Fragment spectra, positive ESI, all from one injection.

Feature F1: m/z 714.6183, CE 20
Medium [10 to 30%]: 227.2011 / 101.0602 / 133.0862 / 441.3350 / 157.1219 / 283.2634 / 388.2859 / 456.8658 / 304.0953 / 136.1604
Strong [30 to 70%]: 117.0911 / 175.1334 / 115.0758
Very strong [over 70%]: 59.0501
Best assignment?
Tentative composition C47H81NNaO2+. Another ion of the same compound would help confirm this. Estimated probability 0.58. Retention 3.2 min.
Fragment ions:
- 59.0501 = C3H7O+
- 101.0602 = C5H9O2+
- 115.0758 = C6H11O2+
- 117.0911 = C6H13O2+
- 227.2011 = C14H27O2+
- 283.2634 = C18H35O2+

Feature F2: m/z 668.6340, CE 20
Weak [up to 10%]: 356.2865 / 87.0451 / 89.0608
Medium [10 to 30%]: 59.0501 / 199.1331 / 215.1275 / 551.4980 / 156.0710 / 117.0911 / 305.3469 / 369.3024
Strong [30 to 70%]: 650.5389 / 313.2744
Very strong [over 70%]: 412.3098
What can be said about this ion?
Tentative composition C45H82NO2+. Some main peaks are unassigned, so the spectrum may be mixed. Retention 2.8 min.

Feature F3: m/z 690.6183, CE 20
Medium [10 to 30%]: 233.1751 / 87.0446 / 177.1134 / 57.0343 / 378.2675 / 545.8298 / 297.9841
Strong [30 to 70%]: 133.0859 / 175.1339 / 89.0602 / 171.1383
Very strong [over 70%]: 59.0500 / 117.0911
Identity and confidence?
Tentative composition C47H80NO2+. Estimated probability 0.60. Retention 2.7 min.
Fragment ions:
- 57.0343 = C3H5O+
- 59.0500 = C3H7O+
- 87.0446 = C4H7O2+
- 117.0911 = C6H13O2+
- 171.1383 = C10H19O2+

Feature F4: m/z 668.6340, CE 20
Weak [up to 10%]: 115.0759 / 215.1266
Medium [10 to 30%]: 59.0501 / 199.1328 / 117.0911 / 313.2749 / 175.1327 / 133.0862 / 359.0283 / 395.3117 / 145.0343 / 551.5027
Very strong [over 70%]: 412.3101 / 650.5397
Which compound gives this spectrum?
Tentative composition C45H82NO2+. Some main peaks are unassigned, so the spectrum may be mixed. Retention 2.9 min.

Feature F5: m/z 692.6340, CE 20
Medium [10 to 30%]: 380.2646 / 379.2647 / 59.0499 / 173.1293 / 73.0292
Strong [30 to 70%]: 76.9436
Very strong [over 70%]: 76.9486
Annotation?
Tentative composition C47H82NO2+. Retention 2.8 min.

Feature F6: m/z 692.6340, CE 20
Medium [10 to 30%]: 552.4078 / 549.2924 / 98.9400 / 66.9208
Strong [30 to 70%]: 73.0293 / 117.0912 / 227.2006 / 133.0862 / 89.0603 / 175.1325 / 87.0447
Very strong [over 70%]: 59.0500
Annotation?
Tentative composition C47H82NO2+. Estimated probability 0.56. Retention 3.0 min.
Structure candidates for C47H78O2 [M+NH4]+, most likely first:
- CCCCCC=CCC=CCC=CCCCCC(=O)OC1CCC2(C)C(=CCC3C2CCC2(C)C(C(C)CCC(CC)C(C)C)CCC32)C1, p=6%
- CCCCCC=CCC=CCC=CCC=CCCCC(=O)OC1CCC2(C)C(CCC3C2CCC2(C)C(C(C)CCCC(C)C)CCC32)C1, p=5%
- other, p=89%
Fragment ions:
- 59.0500 = C3H7O+
- 73.0293 = C3H5O2+
- 87.0447 = C4H7O2+
- 117.0912 = C6H13O2+
- 227.2006 = C14H27O2+

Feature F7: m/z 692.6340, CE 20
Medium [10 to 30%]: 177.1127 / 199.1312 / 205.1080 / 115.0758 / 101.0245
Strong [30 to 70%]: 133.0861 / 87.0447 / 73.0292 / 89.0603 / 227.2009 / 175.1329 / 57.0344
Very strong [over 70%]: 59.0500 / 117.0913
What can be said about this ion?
Tentative composition C47H82NO2+. Estimated probability 0.56. Retention 3.3 min.
Fragment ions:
- 57.0344 = C3H5O+
- 59.0500 = C3H7O+
- 73.0292 = C3H5O2+
- 87.0447 = C4H7O2+
- 115.0758 = C6H11O2+
- 117.0913 = C6H13O2+
- 227.2009 = C14H27O2+

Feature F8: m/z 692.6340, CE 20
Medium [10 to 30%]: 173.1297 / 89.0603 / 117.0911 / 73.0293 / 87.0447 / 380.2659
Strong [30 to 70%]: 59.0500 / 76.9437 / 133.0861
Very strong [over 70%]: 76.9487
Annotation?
Tentative composition C47H82NO2+. Retention 2.8 min.

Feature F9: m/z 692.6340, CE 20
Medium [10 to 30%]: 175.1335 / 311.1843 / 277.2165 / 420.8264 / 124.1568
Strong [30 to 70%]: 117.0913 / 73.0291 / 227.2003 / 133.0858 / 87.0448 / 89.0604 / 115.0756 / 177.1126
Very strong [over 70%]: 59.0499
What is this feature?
Tentative composition C47H82NO2+. Estimated probability 0.56. Retention 3.1 min.
Structure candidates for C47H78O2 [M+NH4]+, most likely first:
- CCCCCC=CCC=CCC=CCCCCC(=O)OC1CCC2(C)C(=CCC3C2CCC2(C)C(C(C)CCC(CC)C(C)C)CCC32)C1, p=6%
- CCCCCC=CCC=CCC=CCC=CCCCC(=O)OC1CCC2(C)C(CCC3C2CCC2(C)C(C(C)CCCC(C)C)CCC32)C1, p=5%
- other, p=89%
Fragment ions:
- 59.0499 = C3H7O+
- 73.0291 = C3H5O2+
- 87.0448 = C4H7O2+
- 115.0756 = C6H11O2+
- 117.0913 = C6H13O2+
- 227.2003 = C14H27O2+
- 277.2165 = C18H29O2+

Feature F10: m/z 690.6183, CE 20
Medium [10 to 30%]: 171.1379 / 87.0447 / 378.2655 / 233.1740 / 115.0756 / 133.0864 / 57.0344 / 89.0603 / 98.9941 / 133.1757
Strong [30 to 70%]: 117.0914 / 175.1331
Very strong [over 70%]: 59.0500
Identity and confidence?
Tentative composition C47H80NO2+. Estimated probability 0.60. Retention 2.8 min.
Structure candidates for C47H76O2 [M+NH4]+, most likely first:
- CCC=CCC=CCC=CCC=CCCCCCC(=O)OC1CCC2(C)C(=CCC3C2CCC2(C)C(C(C)CCC(C)C(C)C)CCC32)C1, p=19%
- SE 29:1/18:4, CCC=CCC=CCC=CCC=CCCCCC(=O)OC1CCC2(C)C(=CCC3C2CCC2(C)C(C(C)CCC(CC)C(C)C)CCC32)C1, p=8%
- other, p=73%
Fragment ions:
- 57.0344 = C3H5O+
- 59.0500 = C3H7O+
- 87.0447 = C4H7O2+
- 115.0756 = C6H11O2+
- 117.0914 = C6H13O2+
- 171.1379 = C10H19O2+

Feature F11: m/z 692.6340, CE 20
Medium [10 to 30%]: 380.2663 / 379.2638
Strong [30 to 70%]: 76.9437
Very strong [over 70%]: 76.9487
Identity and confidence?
Tentative composition C47H82NO2+. Retention 2.9 min.

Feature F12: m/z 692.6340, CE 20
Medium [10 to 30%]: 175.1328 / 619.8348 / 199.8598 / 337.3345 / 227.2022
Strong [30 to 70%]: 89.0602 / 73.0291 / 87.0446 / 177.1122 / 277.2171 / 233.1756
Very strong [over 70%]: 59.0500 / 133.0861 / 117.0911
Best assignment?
Tentative composition C47H82NO2+. Estimated probability 0.56. Retention 3.0 min.
Fragment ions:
- 59.0500 = C3H7O+
- 73.0291 = C3H5O2+
- 87.0446 = C4H7O2+
- 117.0911 = C6H13O2+
- 227.2022 = C14H27O2+
- 277.2171 = C18H29O2+

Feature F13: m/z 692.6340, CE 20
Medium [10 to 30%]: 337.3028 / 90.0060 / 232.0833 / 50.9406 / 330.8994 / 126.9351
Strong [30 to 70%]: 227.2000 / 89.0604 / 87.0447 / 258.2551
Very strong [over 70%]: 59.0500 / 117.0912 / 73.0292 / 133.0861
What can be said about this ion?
Tentative composition C47H82NO2+. Estimated probability 0.60. Retention 3.1 min.
Structure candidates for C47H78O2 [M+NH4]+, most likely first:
- CCCCCC=CCC=CCC=CCC=CCCCC(=O)OC1CCC2(C)C(CCC3C2CCC2(C)C(C(C)CCCC(C)C)CCC32)C1, p=13%
- CCCCCC=CCC=CCC=CCCCCC(=O)OC1CCC2(C)C(=CCC3C2CCC2(C)C(C(C)CCC(CC)C(C)C)CCC32)C1, p=5%
- other, p=82%
Fragment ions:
- 59.0500 = C3H7O+
- 73.0292 = C3H5O2+
- 87.0447 = C4H7O2+
- 117.0912 = C6H13O2+
- 227.2000 = C14H27O2+

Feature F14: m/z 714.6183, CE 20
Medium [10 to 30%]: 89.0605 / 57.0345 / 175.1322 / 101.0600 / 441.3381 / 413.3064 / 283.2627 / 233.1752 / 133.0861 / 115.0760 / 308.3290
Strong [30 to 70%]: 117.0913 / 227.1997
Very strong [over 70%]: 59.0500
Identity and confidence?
Tentative composition C47H81NNaO2+. Another ion of the same compound would help confirm this. Estimated probability 0.52. Retention 3.1 min.
Fragment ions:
- 57.0345 = C3H5O+
- 59.0500 = C3H7O+
- 101.0600 = C5H9O2+
- 115.0760 = C6H11O2+
- 117.0913 = C6H13O2+
- 227.1997 = C14H27O2+
- 283.2627 = C18H35O2+
- 308.3290 = C21H42N+

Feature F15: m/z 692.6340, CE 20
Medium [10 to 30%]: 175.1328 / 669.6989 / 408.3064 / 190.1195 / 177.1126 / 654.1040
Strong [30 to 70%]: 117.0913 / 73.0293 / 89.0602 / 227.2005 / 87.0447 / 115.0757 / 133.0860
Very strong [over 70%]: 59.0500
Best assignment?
Tentative composition C47H82NO2+. Estimated probability 0.56. Retention 3.2 min.
Structure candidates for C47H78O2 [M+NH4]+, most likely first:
- CCCCCC=CCC=CCC=CCCCCC(=O)OC1CCC2(C)C(=CCC3C2CCC2(C)C(C(C)CCC(CC)C(C)C)CCC32)C1, p=6%
- CCCCCC=CCC=CCC=CCC=CCCCC(=O)OC1CCC2(C)C(CCC3C2CCC2(C)C(C(C)CCCC(C)C)CCC32)C1, p=5%
- other, p=89%
Fragment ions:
- 59.0500 = C3H7O+
- 73.0293 = C3H5O2+
- 87.0447 = C4H7O2+
- 115.0757 = C6H11O2+
- 117.0913 = C6H13O2+
- 227.2005 = C14H27O2+

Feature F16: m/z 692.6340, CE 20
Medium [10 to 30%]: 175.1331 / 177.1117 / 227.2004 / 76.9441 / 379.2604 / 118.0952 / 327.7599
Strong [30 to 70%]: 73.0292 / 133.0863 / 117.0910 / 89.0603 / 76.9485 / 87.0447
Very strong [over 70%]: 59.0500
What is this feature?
Tentative composition C47H82NO2+. Estimated probability 0.56. Retention 3.0 min.
Structure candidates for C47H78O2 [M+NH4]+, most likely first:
- CCCCCC=CCC=CCC=CCCCCC(=O)OC1CCC2(C)C(=CCC3C2CCC2(C)C(C(C)CCC(CC)C(C)C)CCC32)C1, p=6%
- CCCCCC=CCC=CCC=CCC=CCCCC(=O)OC1CCC2(C)C(CCC3C2CCC2(C)C(C(C)CCCC(C)C)CCC32)C1, p=5%
- other, p=89%
Fragment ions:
- 59.0500 = C3H7O+
- 73.0292 = C3H5O2+
- 87.0447 = C4H7O2+
- 117.0910 = C6H13O2+
- 227.2004 = C14H27O2+
- 379.2604 = C26H35O2+

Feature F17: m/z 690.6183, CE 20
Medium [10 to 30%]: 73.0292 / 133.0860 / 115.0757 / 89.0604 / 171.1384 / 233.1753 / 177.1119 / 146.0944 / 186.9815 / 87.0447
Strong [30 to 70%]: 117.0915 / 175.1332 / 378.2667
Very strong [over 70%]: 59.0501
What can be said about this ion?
Tentative composition C47H80NO2+. Estimated probability 0.60. Retention 2.8 min.
Structure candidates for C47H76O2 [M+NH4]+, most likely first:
- CCC=CCC=CCC=CCC=CCCCCCC(=O)OC1CCC2(C)C(=CCC3C2CCC2(C)C(C(C)CCC(C)C(C)C)CCC32)C1, p=18%
- SE 29:1/18:4, CCC=CCC=CCC=CCC=CCCCCC(=O)OC1CCC2(C)C(=CCC3C2CCC2(C)C(C(C)CCC(CC)C(C)C)CCC32)C1, p=8%
- other, p=74%
Fragment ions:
- 59.0501 = C3H7O+
- 73.0292 = C3H5O2+
- 87.0447 = C4H7O2+
- 115.0757 = C6H11O2+
- 117.0915 = C6H13O2+
- 171.1384 = C10H19O2+

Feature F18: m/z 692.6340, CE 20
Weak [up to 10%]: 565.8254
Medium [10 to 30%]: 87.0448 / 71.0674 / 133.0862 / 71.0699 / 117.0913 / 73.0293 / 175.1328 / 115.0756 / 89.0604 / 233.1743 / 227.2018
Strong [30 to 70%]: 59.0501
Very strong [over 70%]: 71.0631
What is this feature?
Tentative composition C47H82NO2+. This scan alone may not settle the call. Some main peaks are unassigned, so the spectrum may be mixed. Retention 3.1 min.

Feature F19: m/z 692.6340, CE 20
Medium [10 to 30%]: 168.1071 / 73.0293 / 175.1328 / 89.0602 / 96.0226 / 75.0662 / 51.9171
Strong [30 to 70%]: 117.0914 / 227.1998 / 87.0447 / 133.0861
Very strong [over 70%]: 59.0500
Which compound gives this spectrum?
Tentative composition C47H82NO2+. Estimated probability 0.56. Retention 3.2 min.
Structure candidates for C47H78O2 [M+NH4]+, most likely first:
- CCCCCC=CCC=CCC=CCCCCC(=O)OC1CCC2(C)C(=CCC3C2CCC2(C)C(C(C)CCC(CC)C(C)C)CCC32)C1, p=6%
- CCCCCC=CCC=CCC=CCC=CCCCC(=O)OC1CCC2(C)C(CCC3C2CCC2(C)C(C(C)CCCC(C)C)CCC32)C1, p=5%
- other, p=89%
Fragment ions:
- 59.0500 = C3H7O+
- 73.0293 = C3H5O2+
- 87.0447 = C4H7O2+
- 117.0914 = C6H13O2+
- 227.1998 = C14H27O2+

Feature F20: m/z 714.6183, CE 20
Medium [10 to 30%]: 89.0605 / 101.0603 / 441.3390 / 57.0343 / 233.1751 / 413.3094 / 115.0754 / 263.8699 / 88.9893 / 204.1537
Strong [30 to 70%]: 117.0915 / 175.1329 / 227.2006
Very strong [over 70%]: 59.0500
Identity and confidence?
Tentative composition C47H81NNaO2+. Another ion of the same compound would help confirm this. Estimated probability 0.53. Retention 3.1 min.
Fragment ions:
- 57.0343 = C3H5O+
- 59.0500 = C3H7O+
- 101.0603 = C5H9O2+
- 115.0754 = C6H11O2+
- 117.0915 = C6H13O2+
- 227.2006 = C14H27O2+

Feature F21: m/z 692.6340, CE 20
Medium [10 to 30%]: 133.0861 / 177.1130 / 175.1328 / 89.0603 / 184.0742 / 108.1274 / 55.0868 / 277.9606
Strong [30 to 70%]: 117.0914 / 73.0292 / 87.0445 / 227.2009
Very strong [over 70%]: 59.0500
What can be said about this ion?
Tentative composition C47H82NO2+. Estimated probability 0.56. Retention 3.2 min.
Structure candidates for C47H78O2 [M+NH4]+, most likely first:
- CCCCCC=CCC=CCC=CCCCCC(=O)OC1CCC2(C)C(=CCC3C2CCC2(C)C(C(C)CCC(CC)C(C)C)CCC32)C1, p=6%
- CCCCCC=CCC=CCC=CCC=CCCCC(=O)OC1CCC2(C)C(CCC3C2CCC2(C)C(C(C)CCCC(C)C)CCC32)C1, p=5%
- other, p=89%
Fragment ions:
- 59.0500 = C3H7O+
- 73.0292 = C3H5O2+
- 87.0445 = C4H7O2+
- 117.0914 = C6H13O2+
- 184.0742 = C12H10NO+
- 227.2009 = C14H27O2+

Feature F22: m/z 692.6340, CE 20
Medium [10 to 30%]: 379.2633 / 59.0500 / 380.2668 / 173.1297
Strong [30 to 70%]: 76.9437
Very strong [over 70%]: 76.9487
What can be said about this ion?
Tentative composition C47H82NO2+. Retention 2.9 min.

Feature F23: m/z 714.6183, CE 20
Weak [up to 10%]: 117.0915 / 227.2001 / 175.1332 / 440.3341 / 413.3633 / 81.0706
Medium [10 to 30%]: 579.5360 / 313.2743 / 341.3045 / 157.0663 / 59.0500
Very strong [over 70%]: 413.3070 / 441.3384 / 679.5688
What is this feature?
Tentative composition C47H81NNaO2+. Another ion of the same compound would help confirm this. Estimated probability 0.68. Retention 3.0 min.
Fragment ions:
- 59.0500 = C3H7O+
- 117.0915 = C6H13O2+
- 157.0663 = C11H9O+
- 227.2001 = C14H27O2+

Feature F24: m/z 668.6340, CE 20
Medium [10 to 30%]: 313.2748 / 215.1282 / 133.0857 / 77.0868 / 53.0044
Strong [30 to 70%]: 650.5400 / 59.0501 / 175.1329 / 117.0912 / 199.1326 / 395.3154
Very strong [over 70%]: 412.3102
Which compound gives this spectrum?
Tentative composition C45H82NO2+. Some main peaks are unassigned, so the spectrum may be mixed. Retention 2.8 min.

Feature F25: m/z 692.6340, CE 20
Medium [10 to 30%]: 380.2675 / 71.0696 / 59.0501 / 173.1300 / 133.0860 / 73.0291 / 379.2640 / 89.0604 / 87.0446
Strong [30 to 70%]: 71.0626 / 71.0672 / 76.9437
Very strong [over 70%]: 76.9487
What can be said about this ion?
Tentative composition C47H82NO2+. Retention 2.8 min.

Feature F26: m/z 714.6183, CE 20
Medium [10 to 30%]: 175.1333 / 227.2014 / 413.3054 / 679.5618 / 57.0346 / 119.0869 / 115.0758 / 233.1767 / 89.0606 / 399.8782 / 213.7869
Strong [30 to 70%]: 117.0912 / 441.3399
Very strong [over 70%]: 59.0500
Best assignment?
Tentative composition C47H81NNaO2+. Another ion of the same compound would help confirm this. Estimated probability 0.58. Retention 3.1 min.
Fragment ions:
- 57.0346 = C3H5O+
- 59.0500 = C3H7O+
- 115.0758 = C6H11O2+
- 117.0912 = C6H13O2+
- 119.0869 = C9H11+
- 227.2014 = C14H27O2+

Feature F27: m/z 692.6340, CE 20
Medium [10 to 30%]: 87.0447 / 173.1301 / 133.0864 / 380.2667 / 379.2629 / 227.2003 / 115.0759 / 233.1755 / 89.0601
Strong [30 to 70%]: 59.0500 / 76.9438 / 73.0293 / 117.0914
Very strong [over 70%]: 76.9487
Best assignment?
Tentative composition C47H82NO2+. Estimated probability 0.64. Retention 2.9 min.
Structure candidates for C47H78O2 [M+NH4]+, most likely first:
- CCCCCC=CCC=CCC=CCC=CCCCC(=O)OC1CCC2(C)C(CCC3C2CCC2(C)C(C(C)CCCC(C)C)CCC32)C1, p=28%
- CCCCCC=CCC=CCC=CCCCCC(=O)OC1CCC2(C)C(=CCC3C2CCC2(C)C(C(C)CCC(CC)C(C)C)CCC32)C1, p=4%
- other, p=68%
Fragment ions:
- 59.0500 = C3H7O+
- 73.0293 = C3H5O2+
- 87.0447 = C4H7O2+
- 115.0759 = C6H11O2+
- 117.0914 = C6H13O2+
- 227.2003 = C14H27O2+
- 379.2629 = C26H35O2+

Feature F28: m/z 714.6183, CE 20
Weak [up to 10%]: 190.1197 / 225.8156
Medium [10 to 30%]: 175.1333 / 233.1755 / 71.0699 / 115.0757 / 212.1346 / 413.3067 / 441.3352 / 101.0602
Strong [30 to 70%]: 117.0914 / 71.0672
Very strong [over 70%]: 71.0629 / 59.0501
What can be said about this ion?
Tentative composition C47H81NNaO2+. Another ion of the same compound would help confirm this. Estimated probability 0.64. Retention 3.2 min.
Fragment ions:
- 59.0501 = C3H7O+
- 101.0602 = C5H9O2+
- 115.0757 = C6H11O2+
- 117.0914 = C6H13O2+
- 190.1197 = C10H17NNaO+

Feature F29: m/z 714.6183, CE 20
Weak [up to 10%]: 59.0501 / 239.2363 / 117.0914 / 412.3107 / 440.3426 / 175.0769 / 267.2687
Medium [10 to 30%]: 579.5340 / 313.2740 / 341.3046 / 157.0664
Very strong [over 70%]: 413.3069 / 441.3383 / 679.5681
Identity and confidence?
Tentative composition C47H81NNaO2+. Another ion of the same compound would help confirm this. Estimated probability 0.50. Retention 2.9 min.
Fragment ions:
- 59.0501 = C3H7O+
- 117.0914 = C6H13O2+
- 157.0664 = C11H9O+
- 239.2363 = C16H31O+

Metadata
Organism or sample type: Homo sapiens
Acquired on: Thermo Q Exactive Plus Orbitrap
Run details: clinical group: lean; material: adipose tissue; depot location: Subcutaneous
Data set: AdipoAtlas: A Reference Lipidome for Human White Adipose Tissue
